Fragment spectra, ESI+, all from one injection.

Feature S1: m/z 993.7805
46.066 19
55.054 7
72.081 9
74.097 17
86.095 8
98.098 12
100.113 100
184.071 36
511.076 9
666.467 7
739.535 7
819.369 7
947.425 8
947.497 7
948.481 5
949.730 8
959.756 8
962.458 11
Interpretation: By mass alone: 100.113 C6H14N+, 74.097 C4H12N+, 72.081 C4H10N+, 55.054 C4H7+, 46.066 C2H8N+. No confident formula. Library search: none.

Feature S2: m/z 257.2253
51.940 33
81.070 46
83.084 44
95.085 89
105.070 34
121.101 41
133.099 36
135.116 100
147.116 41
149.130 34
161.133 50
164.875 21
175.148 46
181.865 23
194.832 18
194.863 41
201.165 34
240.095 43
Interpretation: By mass alone: 161.133 C12H17+, 135.116 C10H15+, 121.101 C9H13+, 105.070 C8H9+, 81.070 C6H9+. No confident formula. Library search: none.

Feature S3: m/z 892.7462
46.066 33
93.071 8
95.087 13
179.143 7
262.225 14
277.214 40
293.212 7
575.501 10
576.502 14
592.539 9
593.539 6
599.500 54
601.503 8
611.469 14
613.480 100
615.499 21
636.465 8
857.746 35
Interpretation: By mass alone: 93.071 C7H9+, 46.066 C2H8N+. No confident formula. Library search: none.

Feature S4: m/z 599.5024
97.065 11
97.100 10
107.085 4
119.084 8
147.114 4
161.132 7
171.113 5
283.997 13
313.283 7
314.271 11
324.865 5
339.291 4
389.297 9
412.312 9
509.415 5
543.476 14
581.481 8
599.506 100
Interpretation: By mass alone: 161.132 C12H17+, 107.085 C8H11+. No confident formula. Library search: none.

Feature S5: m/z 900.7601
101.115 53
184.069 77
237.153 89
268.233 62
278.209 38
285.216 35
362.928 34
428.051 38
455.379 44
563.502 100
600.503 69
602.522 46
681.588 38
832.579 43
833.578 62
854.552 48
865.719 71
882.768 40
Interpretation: Precursor loses H2O + NH3 to 865.719. No confident formula. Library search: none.

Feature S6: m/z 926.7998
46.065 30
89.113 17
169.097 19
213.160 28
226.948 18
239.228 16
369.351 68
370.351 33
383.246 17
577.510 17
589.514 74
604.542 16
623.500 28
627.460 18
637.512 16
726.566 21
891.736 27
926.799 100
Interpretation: By mass alone: 46.065 C2H8N+. No confident formula. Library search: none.

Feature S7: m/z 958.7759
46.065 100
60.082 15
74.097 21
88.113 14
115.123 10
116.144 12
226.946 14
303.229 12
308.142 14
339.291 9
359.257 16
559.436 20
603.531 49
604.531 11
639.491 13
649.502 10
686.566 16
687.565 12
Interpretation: By mass alone: 116.144 C7H18N+, 115.123 C6H15N2+, 88.113 C5H14N+, 74.097 C4H12N+, 46.065 C2H8N+. No confident formula. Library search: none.

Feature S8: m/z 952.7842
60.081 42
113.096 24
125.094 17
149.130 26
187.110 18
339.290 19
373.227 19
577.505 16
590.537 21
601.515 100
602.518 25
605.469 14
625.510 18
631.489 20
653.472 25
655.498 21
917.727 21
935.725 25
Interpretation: By mass alone: 60.081 C3H10N+. No confident formula. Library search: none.

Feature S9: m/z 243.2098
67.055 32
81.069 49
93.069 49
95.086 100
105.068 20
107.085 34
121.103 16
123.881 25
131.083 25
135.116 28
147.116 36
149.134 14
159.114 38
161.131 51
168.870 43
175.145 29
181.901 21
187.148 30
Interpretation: Ion formula probably C18H27+.
Peak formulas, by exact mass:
187.148 C14H19+ (loss of C4H8)
147.116 C11H15+ (loss of C7H12)
135.116 C10H15+
107.085 C8H11+
95.086 C7H11+
93.069 C7H9+
81.069 C6H9+
67.055 C5H7+

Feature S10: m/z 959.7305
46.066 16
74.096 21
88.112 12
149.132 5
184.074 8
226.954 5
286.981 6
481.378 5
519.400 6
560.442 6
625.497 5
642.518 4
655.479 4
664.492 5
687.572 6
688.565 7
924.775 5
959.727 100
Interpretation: By mass alone: 149.132 C11H17+, 88.112 C5H14N+, 74.096 C4H12N+, 46.066 C2H8N+. No confident formula. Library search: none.

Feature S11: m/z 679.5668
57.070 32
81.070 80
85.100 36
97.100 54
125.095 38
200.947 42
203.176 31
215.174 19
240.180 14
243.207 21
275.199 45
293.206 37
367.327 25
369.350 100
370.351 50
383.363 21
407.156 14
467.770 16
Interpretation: Ion formula probably C45H75O4+.

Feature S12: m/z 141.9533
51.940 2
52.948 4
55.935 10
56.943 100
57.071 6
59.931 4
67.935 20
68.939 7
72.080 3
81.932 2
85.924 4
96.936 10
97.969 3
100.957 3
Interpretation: Reads as inorganic or metal-containing ion.

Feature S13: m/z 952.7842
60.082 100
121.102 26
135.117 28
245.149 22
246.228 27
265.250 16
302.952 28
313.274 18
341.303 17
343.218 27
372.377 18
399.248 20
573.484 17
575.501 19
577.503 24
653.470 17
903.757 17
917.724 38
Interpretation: By mass alone: 135.117 C10H15+, 60.082 C3H10N+. No confident formula. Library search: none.

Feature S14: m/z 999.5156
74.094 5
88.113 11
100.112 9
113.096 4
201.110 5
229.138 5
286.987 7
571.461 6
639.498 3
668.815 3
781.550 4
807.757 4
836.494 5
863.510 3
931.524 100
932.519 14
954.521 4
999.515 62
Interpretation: By mass alone: 100.112 C6H14N+, 88.113 C5H14N+. No confident formula. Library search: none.

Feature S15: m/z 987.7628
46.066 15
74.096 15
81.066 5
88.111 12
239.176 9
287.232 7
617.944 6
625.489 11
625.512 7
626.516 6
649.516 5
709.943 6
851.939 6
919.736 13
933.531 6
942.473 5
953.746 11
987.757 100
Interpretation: By mass alone: 88.111 C5H14N+, 74.096 C4H12N+, 46.066 C2H8N+. No confident formula. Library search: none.

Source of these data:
Organism: Homo sapiens
MS platform: 6545 Q-TOF LC/MS
Study: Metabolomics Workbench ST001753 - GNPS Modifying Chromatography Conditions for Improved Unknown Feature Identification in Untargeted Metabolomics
Tags: GNPS
